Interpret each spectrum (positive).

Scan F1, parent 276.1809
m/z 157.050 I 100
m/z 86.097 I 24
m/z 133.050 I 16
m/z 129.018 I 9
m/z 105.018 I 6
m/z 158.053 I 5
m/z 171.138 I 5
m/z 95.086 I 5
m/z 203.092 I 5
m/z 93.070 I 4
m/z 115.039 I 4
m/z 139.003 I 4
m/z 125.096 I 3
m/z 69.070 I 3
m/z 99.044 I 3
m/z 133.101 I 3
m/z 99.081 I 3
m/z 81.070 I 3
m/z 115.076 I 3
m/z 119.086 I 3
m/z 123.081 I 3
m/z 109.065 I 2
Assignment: Ion formula probably C13H26NO5+. This scan alone may not settle the call. Much of the strong signal is not assigned to this ion. Retention time: 217 s.

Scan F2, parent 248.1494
m/z 124.087 I 100
m/z 59.050 I 34 "C3H7O+"
m/z 101.060 I 26 "C5H9O2+"
m/z 123.081 I 18 "C8H11O+"
m/z 125.091 I 16
m/z 57.034 I 14 "C3H5O+"
m/z 99.044 I 12 "C5H7O2+"
m/z 97.065 I 11 "C6H9O+"
m/z 121.101 I 11 "C9H13+"
m/z 95.085 I 11 "C7H11+"
m/z 71.049 I 9 "C4H7O+"
m/z 113.060 I 8 "C6H9O2+"
m/z 231.140 I 8
m/z 111.081 I 7 "C7H11O+"
m/z 85.065 I 7 "C5H9O+"
m/z 55.055 I 7 "C4H7+"
m/z 93.070 I 6 "C7H9+"
m/z 121.065 I 5 "C8H9O+"
m/z 106.918 I 5
m/z 109.065 I 5 "C7H9O+"
m/z 81.070 I 5 "C6H9+"
m/z 166.087 I 5 "C9H12NO2+"
Assignment: Ion C11H22NO5+, likely [M+NH4]+ of C11H18O5; structure open. This scan alone may not settle the call. Retention time: 217 s.

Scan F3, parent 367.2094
m/z 367.209 I 100 "precursor"
m/z 99.044 I 10 "C5H7O2+"
m/z 123.042 I 8 "C5H8NaO2+"
m/z 123.081 I 7 "C8H11O+"
m/z 81.070 I 6 "C6H9+"
m/z 97.065 I 5 "C6H9O+"
m/z 95.086 I 5 "C7H11+"
m/z 90.977 I 5
m/z 267.157 I 5 "C13H24NaO4+"
m/z 183.102 I 5 "C10H15O3+"
m/z 55.055 I 4 "C4H7+"
m/z 133.102 I 4 "C10H13+"
m/z 331.190 I 4
m/z 133.086 I 4 "C6H13O3+"
m/z 93.070 I 4 "C7H9+"
m/z 119.086 I 4 "C9H11+"
m/z 349.200 I 3 "C18H30NaO5+"
m/z 107.086 I 3 "C8H11+"
m/z 175.112 I 3 "C12H15O+"
m/z 95.049 I 3 "C6H7O+"
m/z 181.086 I 3 "C10H13O3+"
m/z 109.065 I 3 "C7H9O+"
Assignment: Ion formula probably C18H32NaO6+. Retention time: 217 s.
